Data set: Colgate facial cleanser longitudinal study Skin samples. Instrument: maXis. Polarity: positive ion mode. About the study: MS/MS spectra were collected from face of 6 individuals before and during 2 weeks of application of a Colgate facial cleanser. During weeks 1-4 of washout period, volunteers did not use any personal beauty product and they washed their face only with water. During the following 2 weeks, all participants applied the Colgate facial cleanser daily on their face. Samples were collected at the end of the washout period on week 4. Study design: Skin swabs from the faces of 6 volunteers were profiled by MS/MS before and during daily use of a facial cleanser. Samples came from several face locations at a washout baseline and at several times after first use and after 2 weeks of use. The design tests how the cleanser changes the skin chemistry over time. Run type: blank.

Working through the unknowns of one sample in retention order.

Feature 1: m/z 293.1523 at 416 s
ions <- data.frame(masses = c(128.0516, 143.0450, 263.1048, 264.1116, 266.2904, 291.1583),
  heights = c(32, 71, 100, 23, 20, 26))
Ion formula probably C18H22NaO2+. Another ion of the same compound would help confirm this.

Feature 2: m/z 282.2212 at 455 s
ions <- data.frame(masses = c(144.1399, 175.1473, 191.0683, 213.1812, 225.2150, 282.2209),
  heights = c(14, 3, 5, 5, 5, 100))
Ion formula probably C20H28N+.

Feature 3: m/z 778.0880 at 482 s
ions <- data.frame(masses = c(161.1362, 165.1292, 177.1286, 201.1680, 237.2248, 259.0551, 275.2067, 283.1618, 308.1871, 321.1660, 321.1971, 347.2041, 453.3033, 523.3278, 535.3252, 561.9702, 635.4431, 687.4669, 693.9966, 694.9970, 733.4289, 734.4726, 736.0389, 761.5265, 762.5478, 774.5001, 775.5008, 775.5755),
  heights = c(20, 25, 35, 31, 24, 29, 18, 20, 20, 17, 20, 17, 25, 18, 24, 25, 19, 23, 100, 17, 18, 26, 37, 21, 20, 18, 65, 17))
Precursor loses C3H6 to 736.0389. Formula: undetermined. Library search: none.

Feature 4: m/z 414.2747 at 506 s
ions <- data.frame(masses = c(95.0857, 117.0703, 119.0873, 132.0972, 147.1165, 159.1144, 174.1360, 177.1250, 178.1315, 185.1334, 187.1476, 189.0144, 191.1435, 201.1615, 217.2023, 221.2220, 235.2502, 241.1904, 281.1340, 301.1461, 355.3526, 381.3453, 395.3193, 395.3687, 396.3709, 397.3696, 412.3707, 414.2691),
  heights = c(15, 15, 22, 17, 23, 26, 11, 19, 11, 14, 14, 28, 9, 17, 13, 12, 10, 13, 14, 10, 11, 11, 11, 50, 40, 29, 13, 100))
Fragments with one fitting formula: 147.1165 C11H15+, 117.0703 C9H9+, 95.0857 C7H11+. Formula: undetermined. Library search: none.
